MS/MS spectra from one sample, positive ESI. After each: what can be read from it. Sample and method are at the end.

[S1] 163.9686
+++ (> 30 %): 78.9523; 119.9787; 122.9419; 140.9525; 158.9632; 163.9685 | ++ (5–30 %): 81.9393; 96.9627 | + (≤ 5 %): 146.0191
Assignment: Reads as inorganic or metal-containing ion. (p = 0.80). tR 23 s.

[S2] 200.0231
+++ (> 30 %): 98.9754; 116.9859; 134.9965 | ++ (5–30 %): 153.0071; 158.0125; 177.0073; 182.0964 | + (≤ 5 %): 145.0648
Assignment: Reads as inorganic or metal-containing ion. (p = 0.80). tR 19 s.

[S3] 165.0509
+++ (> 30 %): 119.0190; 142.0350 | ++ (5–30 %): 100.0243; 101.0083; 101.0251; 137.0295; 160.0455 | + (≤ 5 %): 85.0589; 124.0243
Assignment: Likely magnesium adduct ion: MgC6H9N2O2+. (p = 0.94). tR 46 s.

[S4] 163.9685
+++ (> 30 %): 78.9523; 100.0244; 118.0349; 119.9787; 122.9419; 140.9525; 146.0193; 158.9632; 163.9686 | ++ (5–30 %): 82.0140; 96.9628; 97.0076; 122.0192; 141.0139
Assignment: Reads as inorganic or metal-containing ion. (p = 0.80). tR 31 s.

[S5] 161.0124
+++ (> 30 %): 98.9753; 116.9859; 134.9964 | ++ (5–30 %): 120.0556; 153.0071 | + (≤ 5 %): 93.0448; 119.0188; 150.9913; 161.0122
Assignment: Likely calcium adduct ion: CaC4H9O4+. (p = 0.83). tR 28 s.

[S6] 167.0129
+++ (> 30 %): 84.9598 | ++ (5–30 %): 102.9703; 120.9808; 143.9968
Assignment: Reads as inorganic or metal-containing ion. (p = 0.80). tR 71 s.

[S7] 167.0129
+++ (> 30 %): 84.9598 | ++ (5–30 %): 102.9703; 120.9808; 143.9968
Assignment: Reads as inorganic or metal-containing ion. (p = 0.80). tR 66 s.

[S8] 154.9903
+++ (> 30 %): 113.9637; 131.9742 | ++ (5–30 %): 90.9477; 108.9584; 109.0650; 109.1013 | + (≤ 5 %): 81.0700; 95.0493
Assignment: Likely iron adduct ion: FeC4H7N2O+. (p = 0.92). tR 73 s.

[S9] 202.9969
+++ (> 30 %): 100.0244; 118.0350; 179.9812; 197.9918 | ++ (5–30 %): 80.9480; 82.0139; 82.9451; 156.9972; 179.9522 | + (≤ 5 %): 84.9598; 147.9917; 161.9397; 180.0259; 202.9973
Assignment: Likely magnesium adduct ion: MgC4H7N2O4S+. (p = 0.50). tR 44 s.

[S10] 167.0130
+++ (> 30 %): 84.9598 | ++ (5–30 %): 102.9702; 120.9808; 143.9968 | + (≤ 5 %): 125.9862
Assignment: Reads as inorganic or metal-containing ion. (p = 0.80). tR 56 s.

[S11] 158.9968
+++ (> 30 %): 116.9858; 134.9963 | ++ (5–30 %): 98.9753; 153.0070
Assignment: Reads as metal adduct ion. (p = 0.84). tR 29 s.

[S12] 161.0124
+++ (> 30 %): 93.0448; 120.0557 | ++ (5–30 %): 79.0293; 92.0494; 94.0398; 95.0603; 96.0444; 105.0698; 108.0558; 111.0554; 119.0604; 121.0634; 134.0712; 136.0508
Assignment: Likely calcium adduct ion: CaC4H9O4+. A better scan would help confirm this. (p = 0.82). tR 9 s.

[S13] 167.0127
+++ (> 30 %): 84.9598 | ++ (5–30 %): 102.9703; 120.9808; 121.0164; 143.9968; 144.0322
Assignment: Reads as inorganic or metal-containing ion. (p = 0.80). tR 45 s.

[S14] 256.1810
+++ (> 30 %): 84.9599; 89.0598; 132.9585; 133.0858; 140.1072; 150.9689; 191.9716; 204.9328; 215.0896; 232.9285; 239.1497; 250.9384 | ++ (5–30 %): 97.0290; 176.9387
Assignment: Unassigned. tR 66 s.

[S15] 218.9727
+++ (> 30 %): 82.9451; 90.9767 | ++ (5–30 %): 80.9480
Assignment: Reads as inorganic or metal-containing ion. (p = 0.65). tR 37 s.

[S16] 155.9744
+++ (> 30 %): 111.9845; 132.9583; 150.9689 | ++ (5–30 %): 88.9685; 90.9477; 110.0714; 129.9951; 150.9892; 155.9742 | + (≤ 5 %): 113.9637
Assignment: Reads as inorganic or metal-containing ion. (p = 0.80). tR 23 s.

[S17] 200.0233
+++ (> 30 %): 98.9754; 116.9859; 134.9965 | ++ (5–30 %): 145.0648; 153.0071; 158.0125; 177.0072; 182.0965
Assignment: Reads as inorganic or metal-containing ion. (p = 0.80). tR 28 s.

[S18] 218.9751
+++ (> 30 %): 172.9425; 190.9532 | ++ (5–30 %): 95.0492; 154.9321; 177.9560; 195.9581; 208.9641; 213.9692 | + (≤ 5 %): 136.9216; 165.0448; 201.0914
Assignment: Reads as inorganic or metal-containing ion. (p = 0.80). tR 52 s.

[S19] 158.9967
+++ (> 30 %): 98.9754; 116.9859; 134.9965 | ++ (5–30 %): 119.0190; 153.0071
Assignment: Reads as metal adduct ion. (p = 0.84). tR 19 s.

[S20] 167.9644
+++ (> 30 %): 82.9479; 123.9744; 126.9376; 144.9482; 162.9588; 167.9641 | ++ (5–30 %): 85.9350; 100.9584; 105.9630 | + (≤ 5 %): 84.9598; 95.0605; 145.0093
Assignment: Reads as inorganic or metal-containing ion. (p = 0.80). tR 28 s.

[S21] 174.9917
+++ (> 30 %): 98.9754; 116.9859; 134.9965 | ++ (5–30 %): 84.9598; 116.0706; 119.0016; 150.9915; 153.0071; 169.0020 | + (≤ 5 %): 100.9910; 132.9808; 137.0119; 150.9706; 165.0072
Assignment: Likely calcium adduct ion: CaC4H7O5+. (p = 0.85). tR 24 s.

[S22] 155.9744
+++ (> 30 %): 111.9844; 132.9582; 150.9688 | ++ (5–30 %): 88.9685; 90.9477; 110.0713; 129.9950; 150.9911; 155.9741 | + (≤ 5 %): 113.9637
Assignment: Reads as inorganic or metal-containing ion. (p = 0.80). tR 18 s.

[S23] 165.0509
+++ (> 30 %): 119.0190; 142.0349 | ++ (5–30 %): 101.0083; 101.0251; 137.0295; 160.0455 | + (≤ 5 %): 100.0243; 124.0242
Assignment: Likely magnesium adduct ion: MgC6H9N2O2+. (p = 0.94). tR 40 s.

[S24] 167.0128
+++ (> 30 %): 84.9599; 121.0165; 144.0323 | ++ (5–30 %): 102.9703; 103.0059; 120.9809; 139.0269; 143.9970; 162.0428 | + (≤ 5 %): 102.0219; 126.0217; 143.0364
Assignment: Reads as inorganic or metal-containing ion. A better scan would help confirm this. (p = 0.78). tR 37 s.

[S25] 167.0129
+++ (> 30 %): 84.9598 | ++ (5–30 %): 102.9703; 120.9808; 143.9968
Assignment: Reads as inorganic or metal-containing ion. (p = 0.80). tR 61 s.

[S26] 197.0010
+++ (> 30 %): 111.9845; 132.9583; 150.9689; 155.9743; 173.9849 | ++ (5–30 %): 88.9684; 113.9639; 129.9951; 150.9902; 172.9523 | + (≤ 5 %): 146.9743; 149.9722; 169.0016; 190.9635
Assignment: Reads as inorganic or metal-containing ion. (p = 0.80). tR 23 s.

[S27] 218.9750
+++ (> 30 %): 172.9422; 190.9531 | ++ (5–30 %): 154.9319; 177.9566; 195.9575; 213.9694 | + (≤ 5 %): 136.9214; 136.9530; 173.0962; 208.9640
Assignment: Reads as inorganic or metal-containing ion. (p = 0.80). tR 57 s.

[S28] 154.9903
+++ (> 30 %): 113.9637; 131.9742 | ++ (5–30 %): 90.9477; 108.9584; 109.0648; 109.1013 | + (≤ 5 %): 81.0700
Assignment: Likely iron adduct ion: FeC4H7N2O+. (p = 0.92). tR 68 s.

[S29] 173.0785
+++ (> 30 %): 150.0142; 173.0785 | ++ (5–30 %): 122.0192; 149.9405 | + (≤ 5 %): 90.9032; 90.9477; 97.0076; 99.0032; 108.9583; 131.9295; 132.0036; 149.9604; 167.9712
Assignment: Ion formula probably C6H14NaO4+. A better scan would help confirm this. tR 68 s.

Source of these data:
Source given for the study: environmental samples
Mass spectrometer: Q Exactive
Study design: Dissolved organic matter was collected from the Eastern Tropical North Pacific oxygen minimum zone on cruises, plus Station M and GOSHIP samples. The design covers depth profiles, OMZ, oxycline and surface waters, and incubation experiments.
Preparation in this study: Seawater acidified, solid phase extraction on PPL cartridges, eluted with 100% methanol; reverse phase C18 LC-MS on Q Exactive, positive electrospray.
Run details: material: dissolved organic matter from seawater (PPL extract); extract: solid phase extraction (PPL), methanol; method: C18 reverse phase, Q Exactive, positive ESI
Title: Lab ETNP 2017 and 2018
